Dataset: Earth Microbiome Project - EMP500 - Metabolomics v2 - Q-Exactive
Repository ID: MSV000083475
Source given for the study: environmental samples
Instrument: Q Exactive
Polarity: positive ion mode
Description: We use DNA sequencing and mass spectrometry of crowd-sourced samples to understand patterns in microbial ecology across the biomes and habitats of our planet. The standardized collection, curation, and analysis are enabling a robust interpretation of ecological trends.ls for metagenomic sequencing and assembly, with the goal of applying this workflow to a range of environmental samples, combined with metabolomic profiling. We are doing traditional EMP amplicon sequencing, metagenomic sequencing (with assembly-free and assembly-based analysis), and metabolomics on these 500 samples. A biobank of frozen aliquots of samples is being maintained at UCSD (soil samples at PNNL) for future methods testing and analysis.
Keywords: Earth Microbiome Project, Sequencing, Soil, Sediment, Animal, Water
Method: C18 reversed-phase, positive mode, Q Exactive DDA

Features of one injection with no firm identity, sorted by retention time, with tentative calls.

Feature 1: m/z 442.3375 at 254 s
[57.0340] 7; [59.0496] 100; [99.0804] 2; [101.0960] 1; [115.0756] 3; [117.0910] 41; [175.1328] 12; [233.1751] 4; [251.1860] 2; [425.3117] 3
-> [M+NH4]+ of C21H44O8, probably PPG (7), CC(O)COC(C)COC(C)COC(C)COC(C)COC(C)COC(C)CO. (p = 0.86).
Chance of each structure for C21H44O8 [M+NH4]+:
- PPG (7), CC(O)COC(C)COC(C)COC(C)COC(C)COC(C)COC(C)CO 86%
- CC(O)COCC(C)OCC(C)OCC(C)OCC(C)OCC(C)OCC(C)O 3%
- not listed 11%
Fragment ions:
- 233.1751 C12H25O4+
- 175.1328 C9H19O3+
- 117.0910 C6H13O2+
- 59.0496 C3H7O+
- 57.0340 C3H5O+

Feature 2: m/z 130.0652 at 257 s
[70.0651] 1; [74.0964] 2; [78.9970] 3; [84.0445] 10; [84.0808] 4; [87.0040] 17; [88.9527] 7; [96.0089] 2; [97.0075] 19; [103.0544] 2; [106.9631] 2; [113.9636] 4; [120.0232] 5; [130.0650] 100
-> Ion formula probably C9H8N+. This spectrum alone may not be enough to confirm it.

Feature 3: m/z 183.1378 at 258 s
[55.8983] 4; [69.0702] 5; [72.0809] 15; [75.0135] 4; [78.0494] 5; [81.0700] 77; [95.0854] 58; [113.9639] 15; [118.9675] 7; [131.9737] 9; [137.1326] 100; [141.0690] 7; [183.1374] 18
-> Ion C11H19O2+, likely [M+H]+ of C11H18O2; structure open. (p = 0.80).
Fragment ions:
- 183.1374 precursor
- 137.1326 C10H17+ loss of CH2O2
- 95.0854 C7H11+ loss of C4H8O2
- 81.0700 C6H9+
- 69.0702 C5H9+

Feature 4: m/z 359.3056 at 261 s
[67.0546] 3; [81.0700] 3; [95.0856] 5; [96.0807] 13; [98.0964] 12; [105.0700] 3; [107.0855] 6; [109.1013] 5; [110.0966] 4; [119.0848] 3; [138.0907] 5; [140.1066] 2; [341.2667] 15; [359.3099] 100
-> Low-mass fragments fit 110.0966 C7H12N+, 109.1013 C8H13+, 107.0855 C8H11+, 105.0700 C8H9+, 98.0964 C6H12N+, 96.0807 C6H10N+, 95.0856 C7H11+, 81.0700 C6H9+, 67.0546 C5H7+.

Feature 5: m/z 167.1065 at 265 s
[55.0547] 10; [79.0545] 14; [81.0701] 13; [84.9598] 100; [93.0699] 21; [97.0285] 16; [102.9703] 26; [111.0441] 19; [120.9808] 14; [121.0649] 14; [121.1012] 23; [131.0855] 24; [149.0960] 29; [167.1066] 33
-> Composition C10H15O2+; not identified further. (p = 1.00).
Fragment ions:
- 167.1066 precursor
- 149.0960 C10H13O+ loss of H2O
- 131.0855 C10H11+ loss of 2 H2O
- 121.1012 C9H13+ loss of CH2O2
- 121.0649 C8H9O+ loss of C2H6O
- 111.0441 C6H7O2+ loss of C4H8
- 97.0285 C5H5O2+ loss of C5H10
- 93.0699 C7H9+ loss of C3H6O2
- 81.0701 C6H9+ loss of C4H6O2
- 79.0545 C6H7+ loss of C4H8O2
- 55.0547 C4H7+

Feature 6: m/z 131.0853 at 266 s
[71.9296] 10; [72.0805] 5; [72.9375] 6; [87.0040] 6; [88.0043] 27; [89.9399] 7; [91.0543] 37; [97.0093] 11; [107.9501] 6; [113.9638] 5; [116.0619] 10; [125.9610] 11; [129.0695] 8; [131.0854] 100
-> Ion formula probably C10H11+.

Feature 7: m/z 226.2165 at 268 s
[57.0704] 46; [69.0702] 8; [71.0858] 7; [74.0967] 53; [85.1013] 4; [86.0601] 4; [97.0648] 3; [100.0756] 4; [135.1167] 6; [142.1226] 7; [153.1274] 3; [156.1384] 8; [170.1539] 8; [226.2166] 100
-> A weak lead: FA 10:1 amide of isobutylamine, C14H27NO, [M+H]+. (p = 0.69).
Fragment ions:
- 226.2166 precursor
- 170.1539 C10H20NO+ loss of C4H8
- 156.1384 C9H18NO+ loss of C5H10
- 153.1274 C10H17O+ loss of C4H11N
- 142.1226 C8H16NO+ loss of C6H12
- 100.0756 C5H10NO+
- 97.0648 C6H9O+
- 86.0601 C4H8NO+
- 85.1013 C6H13+
- 74.0967 C4H12N+
- 71.0858 C5H11+
- 69.0702 C5H9+
- 57.0704 C4H9+

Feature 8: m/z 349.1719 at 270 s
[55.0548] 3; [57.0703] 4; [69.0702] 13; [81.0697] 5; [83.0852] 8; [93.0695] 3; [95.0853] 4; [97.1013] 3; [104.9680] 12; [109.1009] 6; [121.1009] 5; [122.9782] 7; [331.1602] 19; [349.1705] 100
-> Neutral losses: H2O to 331.1602. Low-mass fragments fit 121.1009 C9H13+, 109.1009 C8H13+, 97.1013 C7H13+, 95.0853 C7H11+, 93.0695 C7H9+, 83.0852 C6H11+, 81.0697 C6H9+, 69.0702 C5H9+, 57.0703 C4H9+, 55.0548 C4H7+.

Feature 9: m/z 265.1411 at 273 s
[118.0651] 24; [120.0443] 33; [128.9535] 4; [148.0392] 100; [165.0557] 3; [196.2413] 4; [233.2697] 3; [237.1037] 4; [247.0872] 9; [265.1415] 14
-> Low-mass fragments fit 118.0651 C8H8N+.

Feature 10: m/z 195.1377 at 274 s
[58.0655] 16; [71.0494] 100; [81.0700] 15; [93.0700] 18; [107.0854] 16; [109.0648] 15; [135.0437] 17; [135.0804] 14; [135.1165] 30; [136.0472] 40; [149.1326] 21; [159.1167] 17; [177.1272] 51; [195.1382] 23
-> Ion C12H19O2+, likely [M+H]+ of C12H18O2; structure open. (p = 0.85).
Chance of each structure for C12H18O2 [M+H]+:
- Sedanolide, CCCCC1OC(=O)C2=CCCCC21 16%
- not listed 84%
Fragment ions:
- 195.1382 precursor
- 177.1272 C12H17O+ loss of H2O
- 159.1167 C12H15+ loss of 2 H2O
- 149.1326 C11H17+ loss of CH2O2
- 135.1165 C10H15+ loss of C2H4O2
- 135.0804 C9H11O+ loss of C3H8O
- 109.0648 C7H9O+ loss of C5H10O
- 107.0854 C8H11+ loss of C4H8O2
- 93.0700 C7H9+
- 81.0700 C6H9+
- 71.0494 C4H7O+

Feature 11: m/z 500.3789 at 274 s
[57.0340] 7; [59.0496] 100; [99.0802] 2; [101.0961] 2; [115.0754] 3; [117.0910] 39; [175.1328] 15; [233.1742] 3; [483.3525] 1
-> [M+NH4]+ of C24H50O9, probably PPG (8), CC(O)COC(C)COC(C)COC(C)COC(C)COC(C)COC(C)COC(C)CO. Likely class: Organooxygen compounds. (p = 0.72).
Chance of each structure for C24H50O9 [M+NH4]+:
- PPG (8), CC(O)COC(C)COC(C)COC(C)COC(C)COC(C)COC(C)COC(C)CO 72%
- CC(O)COC(C)COC(C)COC(C)COCC(C)OCC(C)OCC(C)OCC(C)O 6%
- not listed 22%
Fragment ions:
- 175.1328 C9H19O3+
- 117.0910 C6H13O2+
- 59.0496 C3H7O+
- 57.0340 C3H5O+

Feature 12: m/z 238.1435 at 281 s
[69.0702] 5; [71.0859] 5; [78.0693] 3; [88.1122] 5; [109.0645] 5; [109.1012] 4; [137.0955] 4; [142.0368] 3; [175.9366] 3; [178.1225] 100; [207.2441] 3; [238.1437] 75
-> Ion C13H20NO3+, likely [M+H]+ of C13H19NO3; structure open. (p = 0.83).
Fragment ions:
- 238.1437 precursor
- 178.1225 C11H16NO+ loss of C2H4O2
- 137.0955 C9H13O+
- 109.0645 C7H9O+
- 88.1122 C5H14N+
- 71.0859 C5H11+
- 69.0702 C5H9+

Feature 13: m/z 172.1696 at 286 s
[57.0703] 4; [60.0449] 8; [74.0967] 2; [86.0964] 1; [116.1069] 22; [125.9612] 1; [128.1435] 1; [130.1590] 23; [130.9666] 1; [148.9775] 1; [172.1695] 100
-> [M+H]+ of C10H21NO, probably N,N-Dibutylacetamide, CCCCN(CCCC)C(C)=O. (p = 0.71).
Chance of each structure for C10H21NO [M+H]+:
- N,N-Dibutylacetamide, CCCCN(CCCC)C(C)=O 71%
- not listed 29%
Fragment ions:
- 172.1695 precursor
- 130.1590 C8H20N+ loss of C2H2O
- 116.1069 C6H14NO+ loss of C4H8
- 74.0967 C4H12N+ loss of C6H10O
- 60.0449 C2H6NO+
- 57.0703 C4H9+

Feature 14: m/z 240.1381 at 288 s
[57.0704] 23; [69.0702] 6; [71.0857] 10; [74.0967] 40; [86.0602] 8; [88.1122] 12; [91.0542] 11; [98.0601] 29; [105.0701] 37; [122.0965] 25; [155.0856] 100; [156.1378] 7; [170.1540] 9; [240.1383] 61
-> Composition C16H18NO+; not identified further. This scan alone may not settle the call. (p = 0.94).
Fragment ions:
- 240.1383 precursor
- 155.0856 C12H11+ loss of C4H7NO
- 122.0965 C8H12N+
- 105.0701 C8H9+
- 98.0601 C5H8NO+
- 91.0542 C7H7+
- 86.0602 C4H8NO+
- 74.0967 C4H12N+
- 71.0857 C5H11+
- 69.0702 C5H9+
- 57.0704 C4H9+

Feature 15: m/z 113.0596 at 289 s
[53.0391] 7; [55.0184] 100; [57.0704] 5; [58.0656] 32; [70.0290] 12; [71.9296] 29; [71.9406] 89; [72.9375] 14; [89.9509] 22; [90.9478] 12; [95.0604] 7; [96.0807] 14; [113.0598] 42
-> Composition C6H9O2+; not identified further. Much of the strong signal is not assigned to this ion.
